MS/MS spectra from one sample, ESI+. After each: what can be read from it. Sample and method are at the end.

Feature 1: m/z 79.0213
61.011 216 C2H5S+ (H2O lost)
62.019 53
62.990 23
63.998 624
79.021 999 C2H7OS+ (precursor)
Assignment: Best structure, with high confidence: Dimethyl sulfoxide, C[S+](C)[O-] (C2H6OS, [M+H]+). Retention time: 619 s.
Candidates for C2H6OS [M+H]+, with the chance of each: 90% Dimethyl sulfoxide, C[S+](C)[O-] | 10% not listed

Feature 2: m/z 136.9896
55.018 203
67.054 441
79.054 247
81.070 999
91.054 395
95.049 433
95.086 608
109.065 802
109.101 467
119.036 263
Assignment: Likely iron adduct ion: FeC2H9O3+. This scan alone may not settle the call. Retention time: 621 s.

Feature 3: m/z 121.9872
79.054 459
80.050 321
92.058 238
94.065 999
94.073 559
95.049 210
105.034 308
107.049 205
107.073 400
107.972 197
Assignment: No formula scored well. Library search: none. Retention time: 616 s.

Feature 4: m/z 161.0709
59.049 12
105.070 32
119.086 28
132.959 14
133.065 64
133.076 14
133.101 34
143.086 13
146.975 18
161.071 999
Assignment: Ion formula probably C9H9N2O+. Retention time: 622 s.

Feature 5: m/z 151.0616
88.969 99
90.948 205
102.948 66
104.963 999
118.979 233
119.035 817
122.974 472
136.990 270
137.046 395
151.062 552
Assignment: Ion formula probably C6H7N4O+. This spectrum alone may not be enough to confirm it. Some main peaks are unassigned, so the spectrum may be mixed. Retention time: 620 s.

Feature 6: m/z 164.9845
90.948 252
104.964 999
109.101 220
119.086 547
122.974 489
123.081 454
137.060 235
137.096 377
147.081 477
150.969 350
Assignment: Likely iron adduct ion: FeC3H9O4+. This scan alone may not settle the call. Retention time: 616 s.

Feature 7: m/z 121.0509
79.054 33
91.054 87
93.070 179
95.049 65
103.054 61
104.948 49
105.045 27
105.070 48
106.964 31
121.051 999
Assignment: Ion formula probably C5H5N4+. Retention time: 620 s.

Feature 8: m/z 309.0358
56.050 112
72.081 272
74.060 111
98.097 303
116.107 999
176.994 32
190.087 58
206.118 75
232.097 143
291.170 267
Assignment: By mass alone: 98.097 C6H12N+, 74.060 C3H8NO+, 72.081 C4H10N+, 56.050 C3H6N+. No formula scored well. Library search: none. Retention time: 620 s.

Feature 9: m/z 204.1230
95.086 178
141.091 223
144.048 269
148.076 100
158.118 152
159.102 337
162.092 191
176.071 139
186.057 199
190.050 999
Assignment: Ion formula probably C9H18NO4+. Retention time: 615 s.

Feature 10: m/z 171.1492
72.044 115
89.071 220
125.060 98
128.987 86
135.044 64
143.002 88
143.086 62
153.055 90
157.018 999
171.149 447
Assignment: Ion formula probably C9H19N2O+. Some main peaks are unassigned, so the spectrum may be mixed. Retention time: 614 s.

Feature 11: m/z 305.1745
69.034 649 C4H5O+
187.087 642
199.112 457 C14H15O+
213.127 999 C15H17O+ (C3H8O3 lost)
227.108 656 C15H15O2+ (C3H10O2 lost)
241.123 799 C16H17O2+ (C2H8O2 lost)
259.097 626
273.095 487
287.103 649
287.140 862
Assignment: Ion formula probably C18H25O4+. Retention time: 614 s.

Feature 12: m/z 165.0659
90.948 39
104.964 161
119.086 88
122.974 77
123.081 73
137.096 61
147.055 999 C8H7N2O+ (H2O lost)
147.081 83
150.969 48
165.066 209 C8H9N2O2+ (precursor)
Assignment: Likely formula C8H8N2O2 ([M+H]+, ion C8H9N2O2+). Retention time: 623 s.

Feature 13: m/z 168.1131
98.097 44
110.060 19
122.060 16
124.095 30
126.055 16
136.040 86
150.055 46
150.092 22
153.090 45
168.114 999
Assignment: Ion formula probably C8H14N3O+. This spectrum alone may not be enough to confirm it. Retention time: 626 s.

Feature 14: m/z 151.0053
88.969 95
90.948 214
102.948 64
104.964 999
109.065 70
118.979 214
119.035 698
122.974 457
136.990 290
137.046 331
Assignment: Likely iron adduct ion: FeC3H11O3+. Retention time: 616 s.

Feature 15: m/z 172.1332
115.970 37
129.986 73
137.096 251 C9H13O+ (H2O + NH3 lost)
144.001 64
154.086 80
154.123 999 C9H16NO+ (H2O lost)
155.107 52 C9H15O2+ (NH3 lost)
156.001 38
158.017 788
172.133 817 C9H18NO2+ (precursor)
Assignment: Likely gabapentin, NCC1(CC(=O)O)CCCCC1 (C9H17NO2, [M+H]+). Class: Carboxylic acids and derivatives. Retention time: 620 s.
Candidates for C9H17NO2 [M+H]+, with the chance of each: 81% gabapentin, NCC1(CC(=O)O)CCCCC1 | 19% not listed

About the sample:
Instrument: Q Exactive HF
Study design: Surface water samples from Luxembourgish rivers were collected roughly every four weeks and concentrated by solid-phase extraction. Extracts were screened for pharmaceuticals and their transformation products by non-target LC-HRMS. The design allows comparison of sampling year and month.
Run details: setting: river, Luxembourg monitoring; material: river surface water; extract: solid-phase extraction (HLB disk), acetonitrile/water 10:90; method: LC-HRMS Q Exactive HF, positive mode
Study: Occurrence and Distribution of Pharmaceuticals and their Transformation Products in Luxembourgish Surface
